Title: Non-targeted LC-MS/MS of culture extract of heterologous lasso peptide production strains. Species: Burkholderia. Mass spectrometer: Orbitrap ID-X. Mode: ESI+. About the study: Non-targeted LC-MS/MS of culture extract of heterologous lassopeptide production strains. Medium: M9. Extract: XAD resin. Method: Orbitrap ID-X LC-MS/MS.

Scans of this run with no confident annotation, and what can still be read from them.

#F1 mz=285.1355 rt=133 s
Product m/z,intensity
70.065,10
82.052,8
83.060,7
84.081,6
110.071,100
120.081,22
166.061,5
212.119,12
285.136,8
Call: Fragments: 212.119 C13H14N3+, 120.081 C8H10N+, 110.071 C5H8N3+, 70.065 C4H8N+. Tentatively CYCLO(-HIS-PHE), O=C1NC(Cc2cnc[nH]2)C(=O)NC1Cc1ccccc1 or a related isomer (C15H16N4O2, [M+H]+). Class: Carboxylic acids and derivatives. Confidence 0.66.
Chance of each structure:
- CYCLO(-HIS-PHE), O=C1NC(Cc2cnc[nH]2)C(=O)NC1Cc1ccccc1 as [M+H]+ (0.66)
- Phe-his, NC(Cc1ccccc1)C(=O)NC(Cc1cnc[nH]1)C(=O)O as [M+H-H2O]+ (0.05)
- not listed (0.29)

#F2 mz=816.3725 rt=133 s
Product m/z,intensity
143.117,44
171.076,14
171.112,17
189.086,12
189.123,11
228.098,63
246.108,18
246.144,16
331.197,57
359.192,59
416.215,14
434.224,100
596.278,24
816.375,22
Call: By mass alone: 171.112 C8H15N2O2+, 171.076 C7H11N2O3+, 143.117 C7H15N2O+.

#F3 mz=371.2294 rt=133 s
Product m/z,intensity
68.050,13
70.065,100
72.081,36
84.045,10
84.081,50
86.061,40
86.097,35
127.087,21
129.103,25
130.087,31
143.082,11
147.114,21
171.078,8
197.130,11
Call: Likely formula C17H30N4O5 ([M+H]+, ion C17H31N4O5+). Class: Polypeptides. A better scan would help confirm this. Confidence 0.93.
Chance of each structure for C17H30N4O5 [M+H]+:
- CC(C)C(N)C(=O)NC(C(=O)NCC(=O)N1CCCC1C(=O)O)C(C)C (in silico) (0.18)
- not listed (0.82)
